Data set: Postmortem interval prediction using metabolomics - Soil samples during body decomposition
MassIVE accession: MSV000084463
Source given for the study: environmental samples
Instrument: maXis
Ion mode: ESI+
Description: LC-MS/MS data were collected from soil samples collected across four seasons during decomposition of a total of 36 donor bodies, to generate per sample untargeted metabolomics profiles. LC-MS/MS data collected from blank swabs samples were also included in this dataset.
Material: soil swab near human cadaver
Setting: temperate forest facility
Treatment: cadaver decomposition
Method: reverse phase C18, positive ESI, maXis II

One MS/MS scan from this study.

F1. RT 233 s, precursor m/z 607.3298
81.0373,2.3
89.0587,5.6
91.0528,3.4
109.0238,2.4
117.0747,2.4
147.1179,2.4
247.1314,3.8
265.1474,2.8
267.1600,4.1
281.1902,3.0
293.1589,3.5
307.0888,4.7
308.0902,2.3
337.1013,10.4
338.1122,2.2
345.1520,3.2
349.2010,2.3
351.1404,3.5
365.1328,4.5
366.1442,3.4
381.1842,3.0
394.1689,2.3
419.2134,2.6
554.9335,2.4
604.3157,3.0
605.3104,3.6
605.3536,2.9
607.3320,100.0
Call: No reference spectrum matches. No formula scored well. By mass alone: 89.0587 C4H9O2+. Often a marker: 89.0587 (polyethylene glycol unit); isomers are possible.
